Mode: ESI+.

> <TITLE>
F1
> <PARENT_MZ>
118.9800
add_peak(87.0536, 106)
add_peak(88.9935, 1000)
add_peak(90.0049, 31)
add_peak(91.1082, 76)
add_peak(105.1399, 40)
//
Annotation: Reads as inorganic or metal-containing ion. This scan alone may not settle the call. Estimated probability 0.78. Eluted at 9.5 min.

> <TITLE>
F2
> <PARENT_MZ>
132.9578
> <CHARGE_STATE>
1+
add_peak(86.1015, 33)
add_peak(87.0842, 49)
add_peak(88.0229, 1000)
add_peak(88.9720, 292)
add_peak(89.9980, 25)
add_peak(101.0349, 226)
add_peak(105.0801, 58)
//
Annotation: Reads as inorganic or metal-containing ion. This scan alone may not settle the call. Estimated probability 0.70. Eluted at 9.5 min.

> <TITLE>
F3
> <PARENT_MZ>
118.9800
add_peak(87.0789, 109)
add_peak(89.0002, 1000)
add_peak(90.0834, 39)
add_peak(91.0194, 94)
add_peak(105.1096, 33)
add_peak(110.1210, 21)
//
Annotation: Reads as inorganic or metal-containing ion. This scan alone may not settle the call. Estimated probability 0.78. Eluted at 9.5 min.

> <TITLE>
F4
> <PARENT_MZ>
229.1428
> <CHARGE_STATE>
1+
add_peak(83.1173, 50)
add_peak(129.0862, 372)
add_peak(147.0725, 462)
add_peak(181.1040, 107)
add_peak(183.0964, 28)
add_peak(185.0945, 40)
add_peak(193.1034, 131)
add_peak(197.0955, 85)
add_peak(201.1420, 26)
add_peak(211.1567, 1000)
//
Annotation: Best ion formula, uncertain: C12H21O4+. This scan alone may not settle the call. Some main peaks are unassigned, so the spectrum may be mixed. Eluted at 9.5 min.

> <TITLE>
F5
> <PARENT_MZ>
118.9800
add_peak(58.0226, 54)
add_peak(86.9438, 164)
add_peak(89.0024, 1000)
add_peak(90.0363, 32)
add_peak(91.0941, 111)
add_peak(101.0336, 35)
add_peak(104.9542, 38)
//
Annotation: Reads as inorganic or metal-containing ion. This scan alone may not settle the call. Estimated probability 0.78. Eluted at 9.5 min.

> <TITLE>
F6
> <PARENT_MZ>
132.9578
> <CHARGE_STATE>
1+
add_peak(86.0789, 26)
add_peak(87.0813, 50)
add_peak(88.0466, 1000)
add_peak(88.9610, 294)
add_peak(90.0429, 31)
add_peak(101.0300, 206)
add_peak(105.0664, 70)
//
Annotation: Reads as inorganic or metal-containing ion. This scan alone may not settle the call. Estimated probability 0.74. Eluted at 9.5 min.

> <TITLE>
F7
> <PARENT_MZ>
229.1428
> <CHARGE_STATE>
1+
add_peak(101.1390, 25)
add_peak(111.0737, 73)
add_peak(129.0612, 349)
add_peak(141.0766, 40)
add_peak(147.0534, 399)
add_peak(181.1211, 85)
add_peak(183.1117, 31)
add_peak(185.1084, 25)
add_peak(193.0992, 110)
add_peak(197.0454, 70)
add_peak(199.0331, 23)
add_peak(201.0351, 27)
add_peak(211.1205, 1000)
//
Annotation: Ion formula C12H21O4+; adduct and structure open. This scan alone may not settle the call. Some main peaks are unassigned, so the spectrum may be mixed. Eluted at 9.5 min.

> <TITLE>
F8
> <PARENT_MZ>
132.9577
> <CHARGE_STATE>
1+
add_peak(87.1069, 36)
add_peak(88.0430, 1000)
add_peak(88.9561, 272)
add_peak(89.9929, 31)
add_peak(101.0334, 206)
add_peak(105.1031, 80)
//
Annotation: Reads as inorganic or metal-containing ion. This scan alone may not settle the call. Estimated probability 0.70. Eluted at 9.5 min.

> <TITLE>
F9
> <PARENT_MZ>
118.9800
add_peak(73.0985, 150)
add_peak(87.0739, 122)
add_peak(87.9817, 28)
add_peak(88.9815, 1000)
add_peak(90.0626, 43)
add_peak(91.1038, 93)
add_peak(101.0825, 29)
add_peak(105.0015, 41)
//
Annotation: Reads as inorganic or metal-containing ion. This scan alone may not settle the call. Estimated probability 0.78. Eluted at 9.6 min.

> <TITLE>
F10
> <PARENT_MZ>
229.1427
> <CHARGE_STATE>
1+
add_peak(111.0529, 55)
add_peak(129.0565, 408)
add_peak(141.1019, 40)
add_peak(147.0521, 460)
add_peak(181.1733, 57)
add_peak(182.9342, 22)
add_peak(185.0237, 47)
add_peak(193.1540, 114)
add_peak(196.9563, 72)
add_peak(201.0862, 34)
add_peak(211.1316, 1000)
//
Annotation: C12H21O4+; most likely C12H20O4 as [M+H]+. No structure assigned. This scan alone may not settle the call. Estimated probability 0.70. Eluted at 9.6 min.
Peak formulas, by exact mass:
  211.1316 C12H19O3+

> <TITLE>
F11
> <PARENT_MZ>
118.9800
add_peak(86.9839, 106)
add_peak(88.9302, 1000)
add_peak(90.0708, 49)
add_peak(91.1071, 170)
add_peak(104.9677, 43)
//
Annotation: Reads as inorganic or metal-containing ion. This scan alone may not settle the call. Estimated probability 0.77. Eluted at 9.6 min.

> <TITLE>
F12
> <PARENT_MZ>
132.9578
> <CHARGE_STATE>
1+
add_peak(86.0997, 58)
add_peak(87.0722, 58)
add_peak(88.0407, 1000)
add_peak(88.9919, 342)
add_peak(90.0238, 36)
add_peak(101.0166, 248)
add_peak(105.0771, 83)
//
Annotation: Reads as inorganic or metal-containing ion. This scan alone may not settle the call. Estimated probability 0.64. Eluted at 9.6 min.

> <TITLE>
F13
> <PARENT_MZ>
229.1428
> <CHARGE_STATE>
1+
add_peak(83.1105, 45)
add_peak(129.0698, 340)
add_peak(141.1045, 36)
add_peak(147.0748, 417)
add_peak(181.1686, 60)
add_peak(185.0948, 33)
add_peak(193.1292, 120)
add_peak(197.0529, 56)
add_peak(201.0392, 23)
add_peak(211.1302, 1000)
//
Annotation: C12H21O4+; most likely C12H20O4 as [M+H]+. No structure assigned. Eluted at 9.6 min.

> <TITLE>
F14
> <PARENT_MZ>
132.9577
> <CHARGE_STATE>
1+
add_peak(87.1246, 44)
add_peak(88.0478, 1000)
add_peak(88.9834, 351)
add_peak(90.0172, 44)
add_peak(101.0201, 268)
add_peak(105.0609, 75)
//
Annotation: Reads as inorganic or metal-containing ion. This scan alone may not settle the call. Estimated probability 0.68. Eluted at 9.6 min.

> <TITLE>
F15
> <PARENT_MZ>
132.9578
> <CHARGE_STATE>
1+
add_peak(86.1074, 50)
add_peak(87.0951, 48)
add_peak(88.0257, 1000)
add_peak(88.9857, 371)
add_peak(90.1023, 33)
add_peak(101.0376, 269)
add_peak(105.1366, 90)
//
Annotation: Reads as inorganic or metal-containing ion. This scan alone may not settle the call. Estimated probability 0.67. Eluted at 9.6 min.

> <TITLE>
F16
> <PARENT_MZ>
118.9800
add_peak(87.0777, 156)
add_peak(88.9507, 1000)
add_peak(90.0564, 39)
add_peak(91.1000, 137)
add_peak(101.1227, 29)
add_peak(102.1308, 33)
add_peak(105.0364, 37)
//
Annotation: Reads as inorganic or metal-containing ion. This scan alone may not settle the call. Estimated probability 0.78. Eluted at 9.6 min.

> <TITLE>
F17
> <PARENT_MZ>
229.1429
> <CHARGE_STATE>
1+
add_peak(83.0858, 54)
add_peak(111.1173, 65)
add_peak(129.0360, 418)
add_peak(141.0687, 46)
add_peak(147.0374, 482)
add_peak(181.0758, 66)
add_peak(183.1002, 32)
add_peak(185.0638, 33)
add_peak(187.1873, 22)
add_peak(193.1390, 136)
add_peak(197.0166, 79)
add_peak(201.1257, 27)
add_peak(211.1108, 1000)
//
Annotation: Best ion formula, uncertain: C12H21O4+. This scan alone may not settle the call. Some main peaks are unassigned, so the spectrum may be mixed. Eluted at 9.6 min.

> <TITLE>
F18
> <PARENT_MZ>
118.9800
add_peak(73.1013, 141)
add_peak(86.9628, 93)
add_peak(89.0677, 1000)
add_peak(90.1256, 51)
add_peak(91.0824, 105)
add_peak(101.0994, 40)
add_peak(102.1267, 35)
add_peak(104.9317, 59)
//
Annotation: Reads as inorganic or metal-containing ion. This scan alone may not settle the call. Estimated probability 0.78. Eluted at 9.6 min.

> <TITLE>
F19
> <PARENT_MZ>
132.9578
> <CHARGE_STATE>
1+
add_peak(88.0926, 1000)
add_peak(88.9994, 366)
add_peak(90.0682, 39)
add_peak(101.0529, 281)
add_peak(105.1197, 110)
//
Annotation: Reads as inorganic or metal-containing ion. This scan alone may not settle the call. Estimated probability 0.70. Eluted at 9.6 min.

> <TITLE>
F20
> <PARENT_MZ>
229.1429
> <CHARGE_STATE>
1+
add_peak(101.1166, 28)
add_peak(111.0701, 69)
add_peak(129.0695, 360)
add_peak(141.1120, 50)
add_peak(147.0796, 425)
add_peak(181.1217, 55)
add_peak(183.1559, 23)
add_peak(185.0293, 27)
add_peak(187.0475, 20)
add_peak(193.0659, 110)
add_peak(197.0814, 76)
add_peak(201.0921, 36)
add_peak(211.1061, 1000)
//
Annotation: Best ion formula, uncertain: C12H21O4+. This scan alone may not settle the call. Some main peaks are unassigned, so the spectrum may be mixed. Eluted at 9.6 min.

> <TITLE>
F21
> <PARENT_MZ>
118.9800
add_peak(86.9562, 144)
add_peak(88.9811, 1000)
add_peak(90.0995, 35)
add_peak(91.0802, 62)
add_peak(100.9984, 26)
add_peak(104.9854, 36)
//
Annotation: Reads as inorganic or metal-containing ion. Estimated probability 0.65. Eluted at 9.6 min.

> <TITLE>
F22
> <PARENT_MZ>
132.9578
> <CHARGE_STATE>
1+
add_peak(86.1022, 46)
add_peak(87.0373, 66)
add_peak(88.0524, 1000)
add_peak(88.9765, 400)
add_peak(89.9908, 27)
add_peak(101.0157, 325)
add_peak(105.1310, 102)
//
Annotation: Reads as inorganic or metal-containing ion. This scan alone may not settle the call. Estimated probability 0.74. Eluted at 9.6 min.

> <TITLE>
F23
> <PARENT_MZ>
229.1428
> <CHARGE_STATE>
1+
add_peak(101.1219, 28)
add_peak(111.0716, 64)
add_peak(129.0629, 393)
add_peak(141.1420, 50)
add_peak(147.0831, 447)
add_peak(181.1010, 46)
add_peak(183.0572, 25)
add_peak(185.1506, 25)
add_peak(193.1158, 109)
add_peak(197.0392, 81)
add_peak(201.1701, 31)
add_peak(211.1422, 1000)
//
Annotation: Best ion formula, uncertain: C12H21O4+. This scan alone may not settle the call. Some main peaks are unassigned, so the spectrum may be mixed. Eluted at 9.6 min.

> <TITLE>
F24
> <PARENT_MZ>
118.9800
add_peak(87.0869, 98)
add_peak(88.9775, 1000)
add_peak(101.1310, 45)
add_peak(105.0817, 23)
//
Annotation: Reads as inorganic or metal-containing ion. This scan alone may not settle the call. Estimated probability 0.78. Eluted at 9.7 min.

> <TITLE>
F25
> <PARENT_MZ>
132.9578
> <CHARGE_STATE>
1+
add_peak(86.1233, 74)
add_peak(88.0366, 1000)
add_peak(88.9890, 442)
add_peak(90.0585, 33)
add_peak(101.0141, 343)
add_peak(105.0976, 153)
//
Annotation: Reads as inorganic or metal-containing ion. This scan alone may not settle the call. Estimated probability 0.67. Eluted at 9.7 min.

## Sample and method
Acquired on: LTQ Orbitrap Velos (Thermo Scientific)
Study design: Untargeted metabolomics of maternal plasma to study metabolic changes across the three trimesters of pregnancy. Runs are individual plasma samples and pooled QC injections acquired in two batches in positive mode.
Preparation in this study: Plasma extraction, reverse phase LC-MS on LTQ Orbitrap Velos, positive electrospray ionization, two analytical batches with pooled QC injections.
Sample: run type: pooled QC
Project: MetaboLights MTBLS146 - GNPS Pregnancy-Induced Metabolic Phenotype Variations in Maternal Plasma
